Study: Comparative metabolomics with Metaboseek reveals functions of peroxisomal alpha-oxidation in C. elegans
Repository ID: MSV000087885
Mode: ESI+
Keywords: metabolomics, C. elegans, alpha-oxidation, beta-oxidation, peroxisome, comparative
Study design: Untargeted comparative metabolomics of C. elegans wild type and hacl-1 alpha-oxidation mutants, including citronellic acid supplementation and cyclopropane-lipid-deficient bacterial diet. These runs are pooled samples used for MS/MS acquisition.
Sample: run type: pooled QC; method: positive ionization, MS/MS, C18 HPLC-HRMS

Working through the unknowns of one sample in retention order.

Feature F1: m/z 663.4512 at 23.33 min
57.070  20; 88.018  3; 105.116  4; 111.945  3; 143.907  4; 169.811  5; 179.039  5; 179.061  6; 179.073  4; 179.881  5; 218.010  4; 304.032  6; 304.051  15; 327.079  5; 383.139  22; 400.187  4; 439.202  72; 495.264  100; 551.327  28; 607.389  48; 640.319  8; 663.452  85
Mass differences fit C4H8 to 607.389. No formula scored well. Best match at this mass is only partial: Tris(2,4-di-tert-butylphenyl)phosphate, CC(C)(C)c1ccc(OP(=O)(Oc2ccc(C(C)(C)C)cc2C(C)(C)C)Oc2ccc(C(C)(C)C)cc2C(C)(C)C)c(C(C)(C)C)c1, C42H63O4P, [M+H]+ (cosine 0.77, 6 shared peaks).

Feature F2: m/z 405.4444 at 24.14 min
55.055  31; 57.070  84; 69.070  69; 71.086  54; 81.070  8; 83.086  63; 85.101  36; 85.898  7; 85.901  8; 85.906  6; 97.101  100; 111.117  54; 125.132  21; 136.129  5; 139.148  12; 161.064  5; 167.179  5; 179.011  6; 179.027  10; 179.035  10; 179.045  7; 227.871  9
By mass alone: 167.179 C12H23+, 139.148 C10H19+, 125.132 C9H17+, 111.117 C8H15+, 97.101 C7H13+, 85.101 C6H13+, 83.086 C6H11+, 81.070 C6H9+, 71.086 C5H11+, 69.070 C5H9+. No formula scored well. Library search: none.

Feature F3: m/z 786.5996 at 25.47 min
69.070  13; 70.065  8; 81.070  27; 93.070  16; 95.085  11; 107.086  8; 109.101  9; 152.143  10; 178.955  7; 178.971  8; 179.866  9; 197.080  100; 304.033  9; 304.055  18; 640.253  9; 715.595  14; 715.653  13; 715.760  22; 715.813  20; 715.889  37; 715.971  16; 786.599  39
Probably PA 41:3, C44H81O8P, as [M+NH4]+. (p = 0.75).
Fragment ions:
- m/z 69.070 C5H9+
- m/z 81.070 C6H9+
- m/z 93.070 C7H9+
- m/z 95.085 C7H11+
- m/z 107.086 C8H11+
- m/z 109.101 C8H13+
- m/z 152.143 C10H18N+
- m/z 197.080 C10H13O4+
- m/z 786.599 C44H85NO8P+ precursor

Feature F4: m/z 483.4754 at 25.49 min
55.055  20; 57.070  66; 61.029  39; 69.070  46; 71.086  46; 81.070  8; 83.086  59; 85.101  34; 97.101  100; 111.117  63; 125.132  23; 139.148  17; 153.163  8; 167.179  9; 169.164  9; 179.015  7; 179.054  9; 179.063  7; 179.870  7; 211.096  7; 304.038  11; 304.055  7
Likely formula C31H62O3 ([M+H]+, ion C31H63O3+). Class: Fatty Acyls. (p = 0.83).
Fragment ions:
- m/z 55.055 C4H7+
- m/z 57.070 C4H9+
- m/z 61.029 C2H5O2+
- m/z 69.070 C5H9+
- m/z 71.086 C5H11+
- m/z 81.070 C6H9+
- m/z 83.086 C6H11+
- m/z 85.101 C6H13+
- m/z 97.101 C7H13+
- m/z 111.117 C8H15+
- m/z 125.132 C9H17+
- m/z 139.148 C10H19+
- m/z 153.163 C11H21+
- m/z 167.179 C12H23+
Structure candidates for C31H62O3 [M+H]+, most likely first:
- CC(=O)OCCCCCCCCCCCCCCCCCCCCCCCCCCCCCO (in silico) 14%
- 3-hydroxy-2,4-dimethylheptacosyl acetate, CCCCCCCCCCCCCCCCCCCCCCCC(C)C(O)C(C)COC(C)=O 4%
- something else 82%

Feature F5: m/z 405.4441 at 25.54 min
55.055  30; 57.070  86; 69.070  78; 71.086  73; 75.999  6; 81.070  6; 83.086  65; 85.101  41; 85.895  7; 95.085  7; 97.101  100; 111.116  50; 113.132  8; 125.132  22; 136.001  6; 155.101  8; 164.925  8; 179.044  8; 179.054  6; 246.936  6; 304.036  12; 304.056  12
By mass alone: 125.132 C9H17+, 113.132 C8H17+, 111.116 C8H15+, 97.101 C7H13+, 95.085 C7H11+, 85.101 C6H13+, 83.086 C6H11+, 81.070 C6H9+, 71.086 C5H11+, 69.070 C5H9+. No formula scored well. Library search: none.

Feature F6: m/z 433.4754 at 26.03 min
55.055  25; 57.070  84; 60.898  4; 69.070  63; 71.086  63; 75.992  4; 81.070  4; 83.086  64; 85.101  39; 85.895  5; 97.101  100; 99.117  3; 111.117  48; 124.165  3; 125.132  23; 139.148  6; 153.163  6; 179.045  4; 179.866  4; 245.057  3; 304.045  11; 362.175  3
By mass alone: 153.163 C11H21+, 139.148 C10H19+, 125.132 C9H17+, 111.117 C8H15+, 97.101 C7H13+, 85.101 C6H13+, 83.086 C6H11+, 71.086 C5H11+, 69.070 C5H9+. No formula scored well. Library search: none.

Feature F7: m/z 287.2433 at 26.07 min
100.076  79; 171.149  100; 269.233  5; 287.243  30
Likely N1,N12-Diacetylspermine, CC(=O)NCCCNCCCCNCCCNC(C)=O (C14H30N4O2, [M+H]+). Class: Carboximidic acids and derivatives. (p = 0.73).
Fragment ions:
- m/z 100.076 C5H10NO+
- m/z 171.149 C9H19N2O+
- m/z 269.233 C14H29N4O+ loss of H2O
- m/z 287.243 C14H31N4O2+ precursor
Structure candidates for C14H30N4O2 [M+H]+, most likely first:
- N1,N12-Diacetylspermine, CC(=O)NCCCNCCCCNCCCNC(C)=O 73%
- something else 27%

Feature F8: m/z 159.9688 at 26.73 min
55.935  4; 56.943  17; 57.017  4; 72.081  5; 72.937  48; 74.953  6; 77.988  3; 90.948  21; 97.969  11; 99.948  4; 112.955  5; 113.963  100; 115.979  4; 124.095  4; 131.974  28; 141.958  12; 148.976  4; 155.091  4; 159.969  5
Likely inorganic or metal-containing ion. (p = 0.80)
